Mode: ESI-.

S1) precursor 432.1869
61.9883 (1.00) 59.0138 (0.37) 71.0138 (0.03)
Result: Tentative composition C19H30NO10-. Energy setting: 27.5.

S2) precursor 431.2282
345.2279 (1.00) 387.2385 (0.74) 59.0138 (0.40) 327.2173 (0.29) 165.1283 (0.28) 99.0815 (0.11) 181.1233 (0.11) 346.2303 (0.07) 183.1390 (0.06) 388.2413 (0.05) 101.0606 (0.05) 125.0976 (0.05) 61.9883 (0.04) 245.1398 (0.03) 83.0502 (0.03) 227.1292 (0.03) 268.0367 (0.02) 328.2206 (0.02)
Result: Mass differences fit CO2 to 387.2385, C3H2O3 to 345.2279. Fragments: 181.1233 C11H17O2-, 165.1283 C11H17O-, 99.0815 C6H11O-, 59.0138 C2H3O2-. Likely formula C21H36O9 ([M-H]-, ion C21H35O9-). Energy setting: 27.5.

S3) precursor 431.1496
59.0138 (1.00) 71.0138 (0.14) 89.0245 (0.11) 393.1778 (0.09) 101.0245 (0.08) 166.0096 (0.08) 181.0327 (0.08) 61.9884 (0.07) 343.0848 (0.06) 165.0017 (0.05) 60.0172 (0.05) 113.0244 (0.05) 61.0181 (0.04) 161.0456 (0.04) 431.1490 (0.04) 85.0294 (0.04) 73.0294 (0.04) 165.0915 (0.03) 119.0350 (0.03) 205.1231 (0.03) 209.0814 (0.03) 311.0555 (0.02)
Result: Small ions: 101.0245 C4H5O3-, 89.0245 C3H5O3-, 71.0138 C3H3O2-, 59.0138 C2H3O2-. No formula scored well. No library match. Energy setting: 27.5.

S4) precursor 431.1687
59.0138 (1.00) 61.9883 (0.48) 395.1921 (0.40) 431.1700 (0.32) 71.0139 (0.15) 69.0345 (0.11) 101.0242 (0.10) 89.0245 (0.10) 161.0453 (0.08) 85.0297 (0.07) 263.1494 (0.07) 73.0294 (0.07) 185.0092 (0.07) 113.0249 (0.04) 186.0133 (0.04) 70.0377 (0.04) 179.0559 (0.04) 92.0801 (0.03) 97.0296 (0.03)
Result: Mass differences fit HCl to 395.1921. Small ions: 89.0245 C3H5O3-, 85.0297 C4H5O2-, 71.0139 C3H3O2-, 69.0345 C4H5O-, 59.0138 C2H3O2-. No formula scored well. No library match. Energy setting: 27.5.

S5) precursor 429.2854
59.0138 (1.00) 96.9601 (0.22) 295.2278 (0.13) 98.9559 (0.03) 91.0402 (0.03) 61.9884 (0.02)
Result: Peaks explained: 295.2278 C18H31O3-, 59.0138 C2H3O2-. Tentative composition C23H41O7-. Energy setting: 27.5.

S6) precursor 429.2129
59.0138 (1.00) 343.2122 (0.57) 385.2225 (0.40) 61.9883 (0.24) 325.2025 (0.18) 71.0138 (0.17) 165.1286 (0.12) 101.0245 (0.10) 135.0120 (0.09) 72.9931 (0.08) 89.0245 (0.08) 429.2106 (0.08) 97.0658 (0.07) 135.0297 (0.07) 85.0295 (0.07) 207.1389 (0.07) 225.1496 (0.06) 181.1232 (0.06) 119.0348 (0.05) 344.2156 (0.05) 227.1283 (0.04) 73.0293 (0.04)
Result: Main product ions: 325.2025 C18H29O5-, 71.0138 C3H3O2-, 59.0138 C2H3O2-. Tentative composition C21H33O9-. Energy setting: 27.5.

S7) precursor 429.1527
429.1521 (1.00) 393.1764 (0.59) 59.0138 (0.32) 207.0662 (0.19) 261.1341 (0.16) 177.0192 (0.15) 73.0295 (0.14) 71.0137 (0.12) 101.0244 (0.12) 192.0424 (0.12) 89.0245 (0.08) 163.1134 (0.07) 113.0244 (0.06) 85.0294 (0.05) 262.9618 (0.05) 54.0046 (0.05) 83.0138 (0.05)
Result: Mass differences fit HCl to 393.1764. Small ions: 101.0244 C4H5O3-, 89.0245 C3H5O3-, 73.0295 C3H5O2-, 71.0137 C3H3O2-, 59.0138 C2H3O2-. No formula scored well. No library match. Energy setting: 27.5.

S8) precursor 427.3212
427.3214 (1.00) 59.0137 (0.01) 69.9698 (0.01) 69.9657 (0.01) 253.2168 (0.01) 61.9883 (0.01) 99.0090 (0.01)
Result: Assigned ions: 99.0090 C4H3O3-, 59.0137 C2H3O2-. Tentative composition C28H43O3-. Energy setting: 27.5.

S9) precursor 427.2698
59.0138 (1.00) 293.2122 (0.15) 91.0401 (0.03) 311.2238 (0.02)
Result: Fragments: 293.2122 C18H29O3-, 59.0138 C2H3O2-. Tentative composition C23H39O7-. Energy setting: 27.5.

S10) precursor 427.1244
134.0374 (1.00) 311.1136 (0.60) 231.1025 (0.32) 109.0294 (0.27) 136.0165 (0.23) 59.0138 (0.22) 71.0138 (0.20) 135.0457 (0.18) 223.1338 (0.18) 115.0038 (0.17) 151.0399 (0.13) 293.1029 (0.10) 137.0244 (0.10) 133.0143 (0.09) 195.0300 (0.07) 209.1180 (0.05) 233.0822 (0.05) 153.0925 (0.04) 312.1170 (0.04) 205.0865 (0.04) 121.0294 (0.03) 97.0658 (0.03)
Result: Fragments: 311.1136 C15H19O7-, 231.1025 C14H15O3-, 135.0457 C8H7O2-, 109.0294 C6H5O2-, 71.0138 C3H3O2-, 59.0138 C2H3O2-. Tentative composition C19H23O11-. Energy setting: 27.5.

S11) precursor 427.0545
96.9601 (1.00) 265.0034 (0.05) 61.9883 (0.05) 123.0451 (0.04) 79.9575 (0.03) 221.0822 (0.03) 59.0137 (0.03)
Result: Fragment formulas: 265.0034 C8H9O8S-, 123.0451 C7H7O2-, 96.9601 HO4S-. Likely formula C14H20O13S ([M-H]-, ion C14H19O13S-). Energy setting: 27.5.

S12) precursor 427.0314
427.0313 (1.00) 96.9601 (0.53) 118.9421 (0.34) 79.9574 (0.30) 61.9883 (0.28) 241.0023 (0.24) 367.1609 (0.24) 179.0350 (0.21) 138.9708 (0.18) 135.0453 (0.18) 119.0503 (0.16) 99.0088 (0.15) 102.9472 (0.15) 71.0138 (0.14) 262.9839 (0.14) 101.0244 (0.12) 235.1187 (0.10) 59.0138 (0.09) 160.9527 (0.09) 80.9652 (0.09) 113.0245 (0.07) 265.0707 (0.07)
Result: Small ions: 113.0245 C5H5O3-, 101.0244 C4H5O3-, 99.0088 C4H3O3-, 71.0138 C3H3O2-, 59.0138 C2H3O2-. No formula scored well. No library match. Energy setting: 27.5.

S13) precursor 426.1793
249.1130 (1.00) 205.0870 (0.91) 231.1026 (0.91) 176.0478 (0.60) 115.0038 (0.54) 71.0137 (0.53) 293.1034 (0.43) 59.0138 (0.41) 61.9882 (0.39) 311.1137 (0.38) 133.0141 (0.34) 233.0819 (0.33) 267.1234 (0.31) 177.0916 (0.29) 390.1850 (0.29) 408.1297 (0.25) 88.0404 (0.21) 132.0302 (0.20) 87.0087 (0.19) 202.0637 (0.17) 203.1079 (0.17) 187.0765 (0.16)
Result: Small ions: 115.0038 C4H3O4-, 88.0404 C3H6NO2-, 87.0087 C3H3O3-, 71.0137 C3H3O2-, 59.0138 C2H3O2-. No formula scored well. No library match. Energy setting: 27.5.

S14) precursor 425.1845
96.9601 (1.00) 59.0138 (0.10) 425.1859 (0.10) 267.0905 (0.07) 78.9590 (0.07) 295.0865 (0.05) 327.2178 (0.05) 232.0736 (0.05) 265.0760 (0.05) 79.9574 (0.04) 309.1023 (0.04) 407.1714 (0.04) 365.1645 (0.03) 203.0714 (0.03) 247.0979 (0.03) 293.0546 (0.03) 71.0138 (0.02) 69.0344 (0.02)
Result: Small ions: 59.0138 C2H3O2-. Candidate ion formulas, none certain: C18H33O9S- (70% of fragment height). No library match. Energy setting: 27.5.

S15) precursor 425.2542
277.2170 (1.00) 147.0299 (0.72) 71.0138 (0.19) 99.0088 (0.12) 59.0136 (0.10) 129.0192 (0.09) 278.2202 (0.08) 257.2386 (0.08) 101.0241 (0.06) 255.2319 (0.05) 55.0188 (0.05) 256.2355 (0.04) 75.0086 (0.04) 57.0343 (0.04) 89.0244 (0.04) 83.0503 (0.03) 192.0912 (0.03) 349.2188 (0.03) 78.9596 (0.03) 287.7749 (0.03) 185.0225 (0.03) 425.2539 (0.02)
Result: Fragment formulas: 147.0299 C5H7O5-, 99.0088 C4H3O3-, 71.0138 C3H3O2-, 59.0136 C2H3O2-. The ion is C23H37O7-. Likely class: Fatty Acyls. Energy setting: 27.5.

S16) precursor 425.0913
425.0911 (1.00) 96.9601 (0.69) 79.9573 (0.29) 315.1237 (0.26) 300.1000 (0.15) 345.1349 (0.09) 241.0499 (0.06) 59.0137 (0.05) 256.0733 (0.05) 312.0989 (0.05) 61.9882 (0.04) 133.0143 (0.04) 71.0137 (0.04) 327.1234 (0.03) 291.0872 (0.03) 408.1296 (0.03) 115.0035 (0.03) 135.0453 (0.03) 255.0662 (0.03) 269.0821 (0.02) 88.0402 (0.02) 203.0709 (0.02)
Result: Mass differences fit SO3 to 345.1349. Small ions: 71.0137 C3H3O2-, 59.0137 C2H3O2-. No formula scored well. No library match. Energy setting: 27.5.

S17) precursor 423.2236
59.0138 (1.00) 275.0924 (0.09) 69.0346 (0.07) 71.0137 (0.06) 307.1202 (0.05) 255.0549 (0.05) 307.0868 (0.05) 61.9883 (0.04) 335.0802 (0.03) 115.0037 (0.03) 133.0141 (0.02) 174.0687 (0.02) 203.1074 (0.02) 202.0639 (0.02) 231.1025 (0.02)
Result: Small ions: 71.0137 C3H3O2-, 69.0346 C4H5O-, 59.0138 C2H3O2-. No formula scored well. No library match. Energy setting: 27.5.

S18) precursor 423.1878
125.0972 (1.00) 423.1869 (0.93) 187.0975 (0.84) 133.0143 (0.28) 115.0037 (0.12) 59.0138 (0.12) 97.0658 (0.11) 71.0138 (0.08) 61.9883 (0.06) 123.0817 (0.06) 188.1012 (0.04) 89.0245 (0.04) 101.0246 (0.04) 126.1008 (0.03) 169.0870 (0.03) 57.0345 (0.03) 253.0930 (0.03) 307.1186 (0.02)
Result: A weak lead: MGMG 9:1;O2, C18H32O11, [M-H]-. Energy setting: 27.5.

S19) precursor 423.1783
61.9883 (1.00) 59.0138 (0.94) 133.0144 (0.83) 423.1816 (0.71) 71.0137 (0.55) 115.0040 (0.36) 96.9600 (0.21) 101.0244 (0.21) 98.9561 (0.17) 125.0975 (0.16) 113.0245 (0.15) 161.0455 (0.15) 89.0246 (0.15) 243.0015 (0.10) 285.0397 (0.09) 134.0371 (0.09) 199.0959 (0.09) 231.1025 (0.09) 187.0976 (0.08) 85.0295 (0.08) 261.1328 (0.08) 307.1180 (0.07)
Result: Small ions: 125.0975 C8H13O-, 115.0040 C4H3O4-, 101.0244 C4H5O3-, 71.0137 C3H3O2-, 59.0138 C2H3O2-. No formula scored well. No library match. Energy setting: 27.5.

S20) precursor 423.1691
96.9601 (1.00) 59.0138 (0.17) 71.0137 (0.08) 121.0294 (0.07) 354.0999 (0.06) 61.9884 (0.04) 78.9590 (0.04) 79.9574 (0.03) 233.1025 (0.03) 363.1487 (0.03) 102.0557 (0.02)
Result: Small ions: 121.0294 C7H5O2-, 71.0137 C3H3O2-, 59.0138 C2H3O2-. Candidate ion formulas, none certain: C18H31O9S- (76% of fragment height). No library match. Energy setting: 27.5.

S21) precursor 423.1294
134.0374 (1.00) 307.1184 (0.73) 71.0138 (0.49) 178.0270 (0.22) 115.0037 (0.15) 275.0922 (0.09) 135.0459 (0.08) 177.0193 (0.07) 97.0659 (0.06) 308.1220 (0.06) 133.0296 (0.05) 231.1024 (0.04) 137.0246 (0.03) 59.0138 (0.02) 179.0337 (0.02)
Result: Main product ions: 177.0193 C9H5O4-, 135.0459 C8H7O2-, 115.0037 C4H3O4-, 71.0138 C3H3O2-. Likely formula C20H24O10 ([M-H]-, ion C20H23O10-). Energy setting: 27.5.

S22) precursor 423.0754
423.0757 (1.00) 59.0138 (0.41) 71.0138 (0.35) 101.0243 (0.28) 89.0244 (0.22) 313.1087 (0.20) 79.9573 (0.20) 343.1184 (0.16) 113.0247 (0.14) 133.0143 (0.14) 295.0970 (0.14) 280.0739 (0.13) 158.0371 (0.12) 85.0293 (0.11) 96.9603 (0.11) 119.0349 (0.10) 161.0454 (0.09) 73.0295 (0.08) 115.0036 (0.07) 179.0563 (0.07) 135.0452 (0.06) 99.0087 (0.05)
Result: Mass differences fit SO3 to 343.1184. Small ions: 113.0247 C5H5O3-, 101.0243 C4H5O3-, 89.0244 C3H5O3-, 71.0138 C3H3O2-, 59.0138 C2H3O2-. Often a marker: 113.0247 (hexuronic acid or hexose fragment), 89.0244 (lactate); isomers are possible. Candidate ion formulas, none certain: C11H23N2O11S2- (92% of fragment height). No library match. Energy setting: 27.5.

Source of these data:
Species named by the depositors: Boehmeria nivea
Mass spectrometer: Q Exactive
Data set: Reference metabolome of Boehmeria nivea, several tissues, redundant spectra removed
